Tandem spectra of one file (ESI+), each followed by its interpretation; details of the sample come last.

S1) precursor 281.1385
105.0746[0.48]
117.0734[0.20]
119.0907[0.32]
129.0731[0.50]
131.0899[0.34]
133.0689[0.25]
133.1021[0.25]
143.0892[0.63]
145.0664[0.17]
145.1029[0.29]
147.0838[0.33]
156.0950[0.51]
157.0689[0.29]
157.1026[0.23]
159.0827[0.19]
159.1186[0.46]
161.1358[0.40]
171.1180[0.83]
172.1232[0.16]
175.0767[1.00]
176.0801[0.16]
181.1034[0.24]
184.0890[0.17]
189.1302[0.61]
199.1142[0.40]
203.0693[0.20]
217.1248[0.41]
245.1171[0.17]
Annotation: Ion formula C15H21O5+; adduct and structure open. A better scan would help confirm this. Eluted at 252 s.

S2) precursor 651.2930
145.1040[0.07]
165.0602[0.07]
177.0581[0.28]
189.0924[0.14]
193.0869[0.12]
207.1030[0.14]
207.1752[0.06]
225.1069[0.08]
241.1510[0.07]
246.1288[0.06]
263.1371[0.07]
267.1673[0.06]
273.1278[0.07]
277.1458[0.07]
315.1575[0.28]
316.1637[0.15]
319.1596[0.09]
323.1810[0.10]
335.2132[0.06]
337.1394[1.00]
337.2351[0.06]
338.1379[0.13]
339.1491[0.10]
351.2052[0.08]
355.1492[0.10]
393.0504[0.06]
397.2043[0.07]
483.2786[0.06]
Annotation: Ion formula C38H44NaO8+; adduct and structure open. Another ion of the same compound would help confirm this. Eluted at 281 s.

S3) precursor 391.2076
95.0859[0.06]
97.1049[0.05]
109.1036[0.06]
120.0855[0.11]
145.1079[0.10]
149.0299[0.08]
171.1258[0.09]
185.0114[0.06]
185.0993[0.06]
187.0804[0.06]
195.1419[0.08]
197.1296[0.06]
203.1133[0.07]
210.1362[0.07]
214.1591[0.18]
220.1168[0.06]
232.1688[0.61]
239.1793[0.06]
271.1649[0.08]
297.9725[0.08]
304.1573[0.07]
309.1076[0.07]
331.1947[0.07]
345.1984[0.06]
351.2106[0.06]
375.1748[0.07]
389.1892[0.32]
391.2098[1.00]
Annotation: Tentative composition C20H32NaO6+. A better scan would help confirm this. Eluted at 267 s.

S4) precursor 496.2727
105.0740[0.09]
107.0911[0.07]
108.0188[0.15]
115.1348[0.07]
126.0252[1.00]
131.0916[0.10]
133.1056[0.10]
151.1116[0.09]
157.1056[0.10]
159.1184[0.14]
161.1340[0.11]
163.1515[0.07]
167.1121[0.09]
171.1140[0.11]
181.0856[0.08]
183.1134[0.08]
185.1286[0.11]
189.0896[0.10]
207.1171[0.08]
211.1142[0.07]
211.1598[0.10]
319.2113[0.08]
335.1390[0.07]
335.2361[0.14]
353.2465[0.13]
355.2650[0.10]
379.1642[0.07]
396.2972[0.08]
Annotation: Ion formula C26H42NO6S+; adduct and structure open. Much of the strong signal is not assigned to this ion. Eluted at 256 s.

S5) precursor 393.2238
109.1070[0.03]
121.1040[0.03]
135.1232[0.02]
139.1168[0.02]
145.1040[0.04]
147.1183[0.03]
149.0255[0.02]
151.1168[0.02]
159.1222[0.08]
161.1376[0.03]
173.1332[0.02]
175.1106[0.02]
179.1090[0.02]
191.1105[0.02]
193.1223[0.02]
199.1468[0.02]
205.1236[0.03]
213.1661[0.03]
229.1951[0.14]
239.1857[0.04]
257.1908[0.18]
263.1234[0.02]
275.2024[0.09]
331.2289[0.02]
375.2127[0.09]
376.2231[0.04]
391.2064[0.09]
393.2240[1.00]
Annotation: Tentative composition C20H34NaO6+. A better scan would help confirm this. Eluted at 245 s.

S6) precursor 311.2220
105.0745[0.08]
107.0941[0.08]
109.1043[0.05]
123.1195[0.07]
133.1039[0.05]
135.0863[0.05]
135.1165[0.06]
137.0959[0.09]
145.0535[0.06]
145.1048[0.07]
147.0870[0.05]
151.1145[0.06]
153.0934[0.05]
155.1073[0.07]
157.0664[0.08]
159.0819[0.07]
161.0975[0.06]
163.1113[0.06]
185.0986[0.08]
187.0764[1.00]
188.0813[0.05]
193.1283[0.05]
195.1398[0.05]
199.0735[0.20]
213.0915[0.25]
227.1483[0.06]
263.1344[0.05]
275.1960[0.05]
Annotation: Tentative composition C18H31O4+. A better scan would help confirm this. Much of the strong signal is not assigned to this ion. Eluted at 280 s.

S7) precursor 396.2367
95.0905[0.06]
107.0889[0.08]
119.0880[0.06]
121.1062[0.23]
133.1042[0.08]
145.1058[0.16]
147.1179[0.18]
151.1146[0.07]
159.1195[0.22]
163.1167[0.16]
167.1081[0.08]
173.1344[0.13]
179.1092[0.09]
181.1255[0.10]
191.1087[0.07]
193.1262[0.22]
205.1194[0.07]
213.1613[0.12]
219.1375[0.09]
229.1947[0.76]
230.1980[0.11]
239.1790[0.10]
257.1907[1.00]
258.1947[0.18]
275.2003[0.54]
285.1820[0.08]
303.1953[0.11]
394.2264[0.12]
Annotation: Tentative composition C21H34NO6+. Eluted at 246 s.
Peak assignments: 147.1179: C11H15+; 167.1081: C10H15O2+; 173.1344: C13H17+; 191.1087: C12H15O2+; 229.1947: C17H25+; 239.1790: C18H23+; 257.1907: C18H25O+; 275.2003: C18H27O2+; 303.1953: C19H27O3+ loss of C2H7NO3

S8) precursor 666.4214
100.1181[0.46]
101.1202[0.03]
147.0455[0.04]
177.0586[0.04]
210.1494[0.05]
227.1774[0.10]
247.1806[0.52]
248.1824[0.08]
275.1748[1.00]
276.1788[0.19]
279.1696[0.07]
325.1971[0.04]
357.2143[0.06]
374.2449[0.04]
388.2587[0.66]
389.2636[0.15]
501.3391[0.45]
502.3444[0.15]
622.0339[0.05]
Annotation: Ion C37H56N5O6+, likely [M+H]+ of C37H55N5O6; structure open. Likely class: Carboxylic acids and derivatives. Eluted at 271 s.
Peak assignments: 210.1494: C12H20NO2+; 227.1774: C12H23N2O2+; 357.2143: C16H29N4O5+; 374.2449: C21H32N3O3+; 388.2587: C17H34N5O5+; 501.3391: C34H45O3+

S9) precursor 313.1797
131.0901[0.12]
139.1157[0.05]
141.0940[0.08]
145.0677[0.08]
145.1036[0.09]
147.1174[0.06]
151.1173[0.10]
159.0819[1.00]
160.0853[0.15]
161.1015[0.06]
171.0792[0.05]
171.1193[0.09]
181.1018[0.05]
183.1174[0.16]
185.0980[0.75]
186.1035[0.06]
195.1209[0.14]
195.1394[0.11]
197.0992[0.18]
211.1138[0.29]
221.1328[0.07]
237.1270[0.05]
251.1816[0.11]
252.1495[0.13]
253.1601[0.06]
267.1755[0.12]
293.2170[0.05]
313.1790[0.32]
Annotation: Ion C20H25O3+, likely [M+H]+ of C20H24O3; structure open. Eluted at 275 s.
Candidates, with the chance of each: C=C(C)c1ccc2c(c1)C(=O)CC1C(C)(C(=O)O)CCCC21C as [M+H]+ (in silico) (0.09); 15-Hydroxy-7-oxodehydroabietic acid, CC(C)(O)c1ccc2c(c1)C(=O)CC1C(C)(C(=O)O)CCCC21C as [M+H-H2O]+ (0.08); not listed (0.83)
Peak assignments: 147.1174: C11H15+; 159.0819: C11H11O+; 181.1018: C14H13+; 183.1174: C14H15+; 185.0980: C13H13O+; 195.1394: C12H19O2+; 211.1138: C15H15O+; 221.1328: C17H17+ loss of C3H8O3; 237.1270: C17H17O+ loss of C3H8O2; 251.1816: C19H23+ loss of CH2O3; 253.1601: C18H21O+ loss of C2H4O2; 267.1755: C19H23O+ loss of CH2O2; 313.1790: precursor

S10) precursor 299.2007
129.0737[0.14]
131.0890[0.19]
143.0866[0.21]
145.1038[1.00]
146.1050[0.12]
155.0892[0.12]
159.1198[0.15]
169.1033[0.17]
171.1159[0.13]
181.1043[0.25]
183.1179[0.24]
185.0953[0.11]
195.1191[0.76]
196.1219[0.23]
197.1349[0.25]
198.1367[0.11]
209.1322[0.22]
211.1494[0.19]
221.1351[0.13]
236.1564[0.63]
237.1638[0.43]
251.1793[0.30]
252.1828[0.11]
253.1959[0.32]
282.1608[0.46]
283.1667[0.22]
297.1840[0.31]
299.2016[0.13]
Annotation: Ion formula C20H27O2+; adduct and structure open. Eluted at 271 s.

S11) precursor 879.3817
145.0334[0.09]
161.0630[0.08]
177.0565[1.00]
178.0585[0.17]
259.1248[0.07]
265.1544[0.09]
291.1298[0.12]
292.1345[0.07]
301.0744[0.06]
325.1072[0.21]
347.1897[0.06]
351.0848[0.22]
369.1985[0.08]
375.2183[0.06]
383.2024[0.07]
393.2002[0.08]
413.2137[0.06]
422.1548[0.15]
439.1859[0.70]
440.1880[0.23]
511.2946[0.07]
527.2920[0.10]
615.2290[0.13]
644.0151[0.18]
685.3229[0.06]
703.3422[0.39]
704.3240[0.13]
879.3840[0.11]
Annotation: Tentative composition C48H55N4O12+. Eluted at 266 s.
Peak assignments: 177.0565: C10H9O3+; 265.1544: C14H21N2O3+; 291.1298: C10H19N4O6+; 292.1345: C19H18NO2+; 301.0744: C17H9N4O2+; 347.1897: C21H23N4O+; 351.0848: C15H15N2O8+; 879.3840: precursor

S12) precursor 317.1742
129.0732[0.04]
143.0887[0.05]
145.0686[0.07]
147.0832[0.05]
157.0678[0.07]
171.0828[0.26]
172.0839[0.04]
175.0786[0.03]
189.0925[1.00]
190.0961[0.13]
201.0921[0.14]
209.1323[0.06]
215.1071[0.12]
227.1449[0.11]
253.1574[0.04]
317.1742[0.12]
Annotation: Ion C19H25O4+, likely [M+H]+ of C19H24O4; structure open. A better scan would help confirm this. Eluted at 263 s.
Peak assignments: 189.0925: C12H13O2+; 201.0921: C13H13O2+; 209.1323: C16H17+; 215.1071: C14H15O2+; 227.1449: C16H19O+ loss of C3H6O3; 317.1742: precursor

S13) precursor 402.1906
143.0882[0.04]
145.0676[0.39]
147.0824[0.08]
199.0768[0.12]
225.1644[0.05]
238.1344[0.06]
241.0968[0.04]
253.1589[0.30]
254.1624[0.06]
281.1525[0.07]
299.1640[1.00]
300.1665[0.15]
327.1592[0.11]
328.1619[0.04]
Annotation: Tentative composition C22H28NO6+. Eluted at 249 s.
Peak assignments: 199.0768: C13H11O2+; 225.1644: C17H21+; 253.1589: C18H21O+; 299.1640: C19H23O3+; 327.1592: C20H23O4+ loss of C2H5NO2

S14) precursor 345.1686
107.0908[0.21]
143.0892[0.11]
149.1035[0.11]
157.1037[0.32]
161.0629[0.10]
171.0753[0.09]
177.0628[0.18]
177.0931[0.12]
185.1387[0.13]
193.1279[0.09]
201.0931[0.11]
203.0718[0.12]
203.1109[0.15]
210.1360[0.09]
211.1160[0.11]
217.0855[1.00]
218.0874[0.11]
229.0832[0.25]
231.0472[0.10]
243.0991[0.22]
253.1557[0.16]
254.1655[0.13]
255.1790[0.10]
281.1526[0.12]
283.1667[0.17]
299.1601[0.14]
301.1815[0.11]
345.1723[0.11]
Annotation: Ion formula C20H25O5+; adduct and structure open. A better scan would help confirm this. Much of the strong signal is not assigned to this ion. Eluted at 276 s.

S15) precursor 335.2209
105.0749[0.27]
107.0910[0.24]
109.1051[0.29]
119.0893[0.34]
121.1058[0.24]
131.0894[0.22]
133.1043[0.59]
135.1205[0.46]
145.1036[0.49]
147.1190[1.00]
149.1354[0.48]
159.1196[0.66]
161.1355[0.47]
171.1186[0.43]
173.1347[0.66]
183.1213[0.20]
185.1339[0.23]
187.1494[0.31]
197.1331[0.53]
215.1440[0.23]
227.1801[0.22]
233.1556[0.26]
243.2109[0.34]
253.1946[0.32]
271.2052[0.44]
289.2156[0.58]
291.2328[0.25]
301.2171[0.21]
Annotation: Ion formula C20H31O4+; adduct and structure open. A better scan would help confirm this. Much of the strong signal is not assigned to this ion. Eluted at 260 s.

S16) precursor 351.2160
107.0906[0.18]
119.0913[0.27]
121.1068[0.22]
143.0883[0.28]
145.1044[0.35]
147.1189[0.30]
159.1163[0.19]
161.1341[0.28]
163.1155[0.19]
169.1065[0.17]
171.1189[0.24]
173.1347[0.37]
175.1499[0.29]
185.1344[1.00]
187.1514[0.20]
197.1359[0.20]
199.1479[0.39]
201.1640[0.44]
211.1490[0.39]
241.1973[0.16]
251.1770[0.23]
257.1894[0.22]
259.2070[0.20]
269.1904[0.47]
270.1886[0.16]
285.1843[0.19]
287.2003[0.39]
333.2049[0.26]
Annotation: Ion formula C20H31O5+; adduct and structure open. A better scan would help confirm this. Eluted at 256 s.

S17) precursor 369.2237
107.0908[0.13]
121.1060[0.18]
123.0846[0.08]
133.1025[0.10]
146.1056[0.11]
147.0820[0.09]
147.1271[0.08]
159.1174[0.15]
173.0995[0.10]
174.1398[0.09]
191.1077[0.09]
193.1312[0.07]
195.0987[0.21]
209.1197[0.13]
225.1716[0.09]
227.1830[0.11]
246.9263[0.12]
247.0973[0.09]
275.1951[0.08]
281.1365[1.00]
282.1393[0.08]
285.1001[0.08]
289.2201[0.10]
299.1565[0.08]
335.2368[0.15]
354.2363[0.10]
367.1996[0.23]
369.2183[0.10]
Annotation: By mass alone: 159.1174 C12H15+, 133.1025 C10H13+. No confident formula. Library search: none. Eluted at 277 s.

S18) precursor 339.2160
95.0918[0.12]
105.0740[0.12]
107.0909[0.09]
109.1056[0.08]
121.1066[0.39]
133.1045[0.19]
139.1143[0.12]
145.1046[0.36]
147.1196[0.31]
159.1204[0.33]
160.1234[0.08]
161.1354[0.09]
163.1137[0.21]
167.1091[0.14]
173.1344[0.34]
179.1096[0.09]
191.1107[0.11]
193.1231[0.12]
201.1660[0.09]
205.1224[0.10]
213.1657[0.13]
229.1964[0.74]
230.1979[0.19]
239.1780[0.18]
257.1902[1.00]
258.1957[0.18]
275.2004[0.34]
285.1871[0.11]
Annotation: Ion C19H31O5+, likely [M+H]+ of C19H30O5; structure open. A better scan would help confirm this. Eluted at 276 s.
Peak assignments: 163.1137: C11H15O+; 173.1344: C13H17+; 193.1231: C12H17O2+; 201.1660: C15H21+; 205.1224: C13H17O2+; 213.1657: C16H21+; 229.1964: C17H25+; 257.1902: C18H25O+ loss of CH6O4; 275.2004: C18H27O2+ loss of CH2O2 + H2O; 285.1871: C19H25O2+ loss of 3 H2O

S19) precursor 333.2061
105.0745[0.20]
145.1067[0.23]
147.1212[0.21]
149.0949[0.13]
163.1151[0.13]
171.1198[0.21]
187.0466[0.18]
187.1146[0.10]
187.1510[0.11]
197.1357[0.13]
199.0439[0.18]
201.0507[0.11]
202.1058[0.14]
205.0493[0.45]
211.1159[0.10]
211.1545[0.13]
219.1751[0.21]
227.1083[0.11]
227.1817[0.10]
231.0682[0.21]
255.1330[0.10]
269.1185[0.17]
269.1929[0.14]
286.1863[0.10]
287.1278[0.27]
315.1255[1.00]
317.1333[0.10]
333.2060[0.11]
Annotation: Tentative composition C20H29O4+. Much of the strong signal is not assigned to this ion. Eluted at 255 s.

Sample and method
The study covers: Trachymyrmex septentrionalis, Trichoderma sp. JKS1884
MS platform: maXis
Extract: dichloromethane:methanol 2:1
Treatment: untreated (dry)
Time: day 0
Material: fungus garden
Data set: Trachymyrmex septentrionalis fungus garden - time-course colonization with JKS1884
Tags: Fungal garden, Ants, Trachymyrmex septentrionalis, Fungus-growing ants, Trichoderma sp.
